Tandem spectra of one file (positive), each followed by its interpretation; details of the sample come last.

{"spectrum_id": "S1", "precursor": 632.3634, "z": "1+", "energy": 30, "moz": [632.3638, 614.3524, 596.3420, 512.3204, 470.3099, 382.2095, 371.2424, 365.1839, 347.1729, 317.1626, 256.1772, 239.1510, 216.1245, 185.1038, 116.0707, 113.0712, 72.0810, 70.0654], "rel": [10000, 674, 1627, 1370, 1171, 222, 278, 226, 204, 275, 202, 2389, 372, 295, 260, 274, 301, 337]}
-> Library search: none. Candidate ion formulas, none certain: C30H51N5NaO8+ (score 0.12, explains 100%). Precursor loses H2O to 614.3524, 2 H2O to 596.3420, C6H10O5 to 470.3099. By mass alone: 116.0707 C5H10NO2+, 113.0712 C5H9N2O+, 72.0810 C4H10N+, 70.0654 C4H8N+. Retention 519 s.

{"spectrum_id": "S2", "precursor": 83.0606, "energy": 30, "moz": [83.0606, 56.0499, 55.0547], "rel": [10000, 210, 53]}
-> Ion C4H7N2+, likely [M+H]+ of C4H6N2; structure open. A better scan would help confirm this. Retention 520 s.
Possible structures for C4H6N2 [M+H]+ (probability): Fomepizole, Cc1cn[nH]c1 (0.31); 4-methylimidazole, Cc1cnc[nH]1 (0.05); N-methylpyrazole, Cn1cccn1 (0.03); 5-methyl-1H-pyrazole, Cc1ccn[nH]1 (0.03); 1-Methylimidazole, Cn1ccnc1 (0.03); other (0.55)
Fragment ions: 56.0499: C3H6N+ loss of HCN; 83.0606: C4H7N2+ (precursor)

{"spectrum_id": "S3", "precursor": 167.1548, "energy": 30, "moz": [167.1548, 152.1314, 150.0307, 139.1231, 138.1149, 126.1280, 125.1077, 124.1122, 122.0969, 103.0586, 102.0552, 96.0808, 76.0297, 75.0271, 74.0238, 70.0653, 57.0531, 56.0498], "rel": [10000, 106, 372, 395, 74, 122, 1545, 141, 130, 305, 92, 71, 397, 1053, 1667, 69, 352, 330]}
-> The ion is C10H19N2+. A better scan would help confirm this. Retention 520 s.

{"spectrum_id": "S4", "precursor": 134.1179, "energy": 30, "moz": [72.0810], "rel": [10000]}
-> Ion C6H16NO2+, likely [M+H]+ of C6H15NO2; structure open. Retention 520 s.
Possible structures for C6H15NO2 [M+H]+ (probability): 2-(2-(Dimethylamino)ethoxy)ethanol, CN(C)CCOCCO (0.24); 2-(3-amino-2-methylpropoxy)ethanol, CC(CN)COCCO (0.04); other (0.72)
Fragment ions: 72.0810: C4H10N+ loss of C2H6O2

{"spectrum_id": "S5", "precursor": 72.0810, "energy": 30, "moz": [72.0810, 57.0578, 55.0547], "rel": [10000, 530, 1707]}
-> The ion is C4H10N+. Possibly formed in the source. Retention 520 s.
Fragment ions: 55.0547: C4H7+ loss of NH3; 72.0810: C4H10N+ (precursor)

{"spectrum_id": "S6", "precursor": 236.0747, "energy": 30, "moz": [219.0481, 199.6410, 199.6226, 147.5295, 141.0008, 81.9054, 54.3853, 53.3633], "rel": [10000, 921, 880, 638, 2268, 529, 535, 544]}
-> The ion is C12H14NO2S+. Retention 521 s.
Fragment ions: 141.0008: C6H5O2S+ loss of C6H9N; 219.0481: C12H11O2S+ loss of NH3

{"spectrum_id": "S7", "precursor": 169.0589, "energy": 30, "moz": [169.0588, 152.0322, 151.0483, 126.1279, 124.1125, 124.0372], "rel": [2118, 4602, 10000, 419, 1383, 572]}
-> Likely Glutamine, NC(=O)CCC(N)C(=O)O (C5H10N2O3, [M+Na]+). Retention 522 s.
Possible structures for C5H10N2O3 [M+Na]+ (probability): Glutamine, NC(=O)CCC(N)C(=O)O (0.86); Isoglutamine, NC(=O)C(N)CCC(=O)O (0.03); other (0.11)
Fragment ions: 124.0372: C4H7NNaO2+ loss of CH3NO; 151.0483: C5H8N2NaO2+ loss of H2O; 152.0322: C5H7NNaO3+ loss of NH3; 169.0588: C5H10N2NaO3+ (precursor)

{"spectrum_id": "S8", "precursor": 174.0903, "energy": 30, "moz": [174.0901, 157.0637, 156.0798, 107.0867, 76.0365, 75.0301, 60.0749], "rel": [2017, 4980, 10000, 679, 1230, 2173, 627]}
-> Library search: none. No formula scored well. Precursor loses NH3 to 157.0637, H2O to 156.0798. Retention 523 s.

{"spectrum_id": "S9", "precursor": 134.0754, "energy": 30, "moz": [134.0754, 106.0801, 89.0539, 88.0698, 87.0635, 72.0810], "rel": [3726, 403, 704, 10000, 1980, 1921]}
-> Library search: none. No formula scored well. Precursor loses CH2O2 to 88.0698. By mass alone: 72.0810 C4H10N+. Retention 523 s.

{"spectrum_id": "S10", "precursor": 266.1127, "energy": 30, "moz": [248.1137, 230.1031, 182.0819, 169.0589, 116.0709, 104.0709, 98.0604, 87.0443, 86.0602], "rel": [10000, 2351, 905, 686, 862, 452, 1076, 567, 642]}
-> Tentative composition C10H17N3NaO4+. Some main peaks are unassigned, so the spectrum may be mixed. The spectrum may be mixed. Retention 524 s.

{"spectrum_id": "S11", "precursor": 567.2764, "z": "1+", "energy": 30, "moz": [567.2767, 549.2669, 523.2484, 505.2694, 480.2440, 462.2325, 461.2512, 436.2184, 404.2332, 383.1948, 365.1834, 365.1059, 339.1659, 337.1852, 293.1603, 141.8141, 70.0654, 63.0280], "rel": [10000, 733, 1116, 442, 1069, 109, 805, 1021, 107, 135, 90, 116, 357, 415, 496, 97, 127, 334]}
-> Tentatively CC(NC(=O)C(NC(=O)C(N)C(C)O)C(C)C)C(=O)NC(C)C(=O)N1CCCC1C(=O)NC(CO)C(=O)O or a related isomer (C23H40N6O9, [M+Na]+). Retention 524 s.
Possible structures for C23H40N6O9 [M+Na]+ (probability): CC(NC(=O)C(NC(=O)C(N)C(C)O)C(C)C)C(=O)NC(C)C(=O)N1CCCC1C(=O)NC(CO)C(=O)O (0.10); other (0.90)
Fragment ions: 70.0654: C4H8N+; 293.1603: C13H25O7+; 337.1852: C14H26N4NaO4+; 365.1059: C10H17N6O9+; 383.1948: C20H28N2NaO4+; 436.2184: C18H31N5NaO6+; 462.2325: C20H33N5NaO6+; 480.2440: C20H35N5NaO7+ loss of C3H5NO2; 523.2484: C21H36N6NaO8+ loss of C2H4O; 549.2669: C23H38N6NaO8+ loss of H2O; 567.2767: C23H40N6NaO9+ (precursor)

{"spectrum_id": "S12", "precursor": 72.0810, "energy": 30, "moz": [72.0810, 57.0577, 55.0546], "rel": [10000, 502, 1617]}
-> The ion is C4H10N+. Possibly formed in the source. Retention 524 s.
Fragment ions: 55.0546: C4H7+ loss of NH3; 72.0810: C4H10N+ (precursor)

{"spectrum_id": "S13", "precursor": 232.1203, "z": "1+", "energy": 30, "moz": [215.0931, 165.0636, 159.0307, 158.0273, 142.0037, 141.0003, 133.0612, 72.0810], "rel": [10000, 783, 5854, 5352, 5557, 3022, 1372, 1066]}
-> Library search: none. No formula scored well. Precursor loses NH3 to 215.0931. By mass alone: 72.0810 C4H10N+. Retention 526 s.

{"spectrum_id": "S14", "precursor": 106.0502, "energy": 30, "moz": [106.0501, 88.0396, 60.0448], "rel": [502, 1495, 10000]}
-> Likely SERINE, NC(CO)C(=O)O (C3H7NO3, [M+H]+). Retention 527 s.
Possible structures for C3H7NO3 [M+H]+ (probability): SERINE, NC(CO)C(=O)O (0.82); other (0.18)
Fragment ions: 60.0448: C2H6NO+ loss of CH2O2; 88.0396: C3H6NO2+ loss of H2O; 106.0501: C3H8NO3+ (precursor)

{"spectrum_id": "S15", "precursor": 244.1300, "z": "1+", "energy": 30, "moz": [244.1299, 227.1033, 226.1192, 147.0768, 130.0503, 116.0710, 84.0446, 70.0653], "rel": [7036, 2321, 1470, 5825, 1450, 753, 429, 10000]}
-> Likely Pro-Gln, NC(=O)CCC(NC(=O)C1CCCN1)C(=O)O or a close isomer (C10H17N3O4, [M+H]+). Likely class: Carboxylic acids and derivatives. Retention 527 s.
Possible structures for C10H17N3O4 [M+H]+ (probability): Pro-Gln, NC(=O)CCC(NC(=O)C1CCCN1)C(=O)O (0.83); other (0.17)
Fragment ions: 70.0653: C4H8N+; 84.0446: C4H6NO+; 116.0710: C5H10NO2+; 130.0503: C5H8NO3+; 147.0768: C5H11N2O3+ loss of C5H7NO; 226.1192: C10H16N3O3+ loss of H2O; 227.1033: C10H15N2O4+ loss of NH3; 244.1299: C10H18N3O4+ (precursor)

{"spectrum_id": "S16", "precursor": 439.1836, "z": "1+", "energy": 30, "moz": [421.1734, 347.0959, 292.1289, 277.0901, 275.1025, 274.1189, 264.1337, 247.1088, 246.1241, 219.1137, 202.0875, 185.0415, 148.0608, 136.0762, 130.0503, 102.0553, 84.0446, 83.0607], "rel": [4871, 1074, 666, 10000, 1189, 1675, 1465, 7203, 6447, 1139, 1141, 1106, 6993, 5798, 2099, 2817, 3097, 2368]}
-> The ion is C19H27N4O8+. Retention 528 s.
Fragment ions: 83.0607: C4H7N2+; 84.0446: C4H6NO+; 102.0553: C4H8NO2+; 130.0503: C5H8NO3+; 136.0762: C8H10NO+; 148.0608: C5H10NO4+; 185.0415: C3H9N2O7+; 202.0875: C12H12NO2+; 219.1137: C12H15N2O2+; 246.1241: C13H16N3O2+; 247.1088: C13H15N2O3+; 274.1189: C14H16N3O3+; 275.1025: C14H15N2O4+; 421.1734: C19H25N4O7+ loss of H2O

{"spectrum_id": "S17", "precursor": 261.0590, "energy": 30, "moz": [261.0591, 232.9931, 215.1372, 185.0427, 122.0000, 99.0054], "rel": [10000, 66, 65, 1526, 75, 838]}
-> Tentative composition C8H14NaO8+. Retention 528 s.
Possible structures for C8H14O8 [M+Na]+ (probability): O=C(O)COC1OC(CO)C(O)C(O)C1O (0.30); O=C(O)COC1C(O)C(O)OC(CO)C1O (0.05); O=C(CO)OC1OC(CO)C(O)C(O)C1O (in silico) (0.05); other (0.60)
Fragment ions: 99.0054: C2H4NaO3+; 185.0427: C6H10NaO5+ loss of C2H4O3; 261.0591: C8H14NaO8+ (precursor)

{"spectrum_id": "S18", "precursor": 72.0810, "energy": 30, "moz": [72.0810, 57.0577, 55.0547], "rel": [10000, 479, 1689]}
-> The ion is C4H10N+. Possibly formed in the source. Retention 528 s.
Fragment ions: 55.0547: C4H7+ loss of NH3; 72.0810: C4H10N+ (precursor)

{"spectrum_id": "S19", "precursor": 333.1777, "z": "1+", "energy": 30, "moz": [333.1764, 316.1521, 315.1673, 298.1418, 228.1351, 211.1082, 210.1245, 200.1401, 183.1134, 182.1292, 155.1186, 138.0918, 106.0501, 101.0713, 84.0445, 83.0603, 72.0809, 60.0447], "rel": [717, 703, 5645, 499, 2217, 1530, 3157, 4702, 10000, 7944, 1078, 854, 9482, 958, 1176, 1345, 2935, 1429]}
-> Tentatively Gln-Val-Ser, CC(C)C(NC(=O)C(N)CCC(N)=O)C(=O)NC(CO)C(=O)O or a related isomer (C13H24N4O6, [M+H]+). Likely class: Polypeptides. Retention 530 s.
Possible structures for C13H24N4O6 [M+H]+ (probability): Gln-Val-Ser, CC(C)C(NC(=O)C(N)CCC(N)=O)C(=O)NC(CO)C(=O)O (0.54); other (0.46)
Fragment ions: 60.0447: C2H6NO+; 72.0809: C4H10N+; 83.0603: C4H7N2+; 84.0445: C4H6NO+; 101.0713: C4H9N2O+; 106.0501: C3H8NO3+; 138.0918: C8H12NO+; 155.1186: C8H15N2O+; 182.1292: C9H16N3O+; 183.1134: C9H15N2O2+; 200.1401: C9H18N3O2+; 210.1245: C10H16N3O2+; 211.1082: C10H15N2O3+; 228.1351: C10H18N3O3+; 315.1673: C13H23N4O5+ loss of H2O; 316.1521: C13H22N3O6+ loss of NH3; 333.1764: C13H25N4O6+ (precursor)

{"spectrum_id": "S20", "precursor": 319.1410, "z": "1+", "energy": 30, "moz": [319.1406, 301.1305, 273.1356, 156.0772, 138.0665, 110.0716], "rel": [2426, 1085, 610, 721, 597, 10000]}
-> Tentatively histidyltyrosine, NC(Cc1cnc[nH]1)C(=O)NC(Cc1ccc(O)cc1)C(=O)O or a related isomer (C15H18N4O4, [M+H]+). Retention 531 s.
Possible structures for C15H18N4O4 [M+H]+ (probability): histidyltyrosine, NC(Cc1cnc[nH]1)C(=O)NC(Cc1ccc(O)cc1)C(=O)O (0.35); other (0.65)
Fragment ions: 110.0716: C5H8N3+; 138.0665: C6H8N3O+; 156.0772: C6H10N3O2+; 273.1356: C14H17N4O2+ loss of CH2O2; 301.1305: C15H17N4O3+ loss of H2O; 319.1406: C15H19N4O4+ (precursor)

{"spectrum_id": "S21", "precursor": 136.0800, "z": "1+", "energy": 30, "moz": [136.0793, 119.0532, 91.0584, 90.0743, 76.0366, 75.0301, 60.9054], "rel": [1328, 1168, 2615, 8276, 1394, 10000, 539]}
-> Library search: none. No formula scored well. Precursor loses NH3 to 119.0532, CH3NO to 91.0584, CH2O2 to 90.0743. Retention 531 s.

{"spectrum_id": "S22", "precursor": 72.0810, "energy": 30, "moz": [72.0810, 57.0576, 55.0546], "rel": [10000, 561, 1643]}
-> Ion C4H10N+, likely [M+H]+ of C4H9N; structure open. Retention 532 s.
Possible structures (probability): Pyrrolidine, C1CCNC1 as [M+H]+ (0.25); 1-amino-2-methylpropan-2-ol, CC(C)(O)CN as [M+H-H2O]+ (0.05); other (0.70)
Fragment ions: 55.0546: C4H7+ loss of NH3; 72.0810: C4H10N+ (precursor)

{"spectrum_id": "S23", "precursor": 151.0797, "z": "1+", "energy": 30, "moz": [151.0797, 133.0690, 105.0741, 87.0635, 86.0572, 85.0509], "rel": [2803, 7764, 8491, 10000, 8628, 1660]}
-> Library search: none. No formula scored well. Precursor loses H2O to 133.0690, CH2O2 to 105.0741, CH2O2 + H2O to 87.0635. Retention 532 s.

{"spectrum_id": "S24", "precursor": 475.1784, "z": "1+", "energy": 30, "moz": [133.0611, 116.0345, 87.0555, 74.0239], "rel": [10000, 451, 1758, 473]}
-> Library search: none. Candidate ion formulas, none certain: C29H23N4O3+ (score 0.13, explains 100%). By mass alone: 87.0555 C3H7N2O+. Retention 532 s.

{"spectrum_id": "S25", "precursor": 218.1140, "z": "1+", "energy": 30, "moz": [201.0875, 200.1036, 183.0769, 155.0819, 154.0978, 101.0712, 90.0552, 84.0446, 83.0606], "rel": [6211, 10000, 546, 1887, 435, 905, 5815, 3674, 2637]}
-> Tentatively H-Gln-Ala-OH, CC(NC(=O)C(N)CCC(N)=O)C(=O)O or a related isomer (C8H15N3O4, [M+H]+). Retention 532 s.
Possible structures for C8H15N3O4 [M+H]+ (probability): H-Gln-Ala-OH, CC(NC(=O)C(N)CCC(N)=O)C(=O)O (0.53); other (0.47)
Fragment ions: 83.0606: C4H7N2+; 84.0446: C4H6NO+; 90.0552: C3H8NO2+; 101.0712: C4H9N2O+; 154.0978: C7H12N3O+ loss of CH2O2 + H2O; 155.0819: C7H11N2O2+ loss of CH5NO2; 183.0769: C8H11N2O3+ loss of H2O + NH3; 200.1036: C8H14N3O3+ loss of H2O; 201.0875: C8H13N2O4+ loss of NH3

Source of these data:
Source: Homo sapiens
Acquired on: Thermo Q Exactive Plus Orbitrap
Time: time point 10
Material: jejunum lumen supernatant
Method: HILIC, positive mode
Sample metadata: factor: Time point 10
Dataset: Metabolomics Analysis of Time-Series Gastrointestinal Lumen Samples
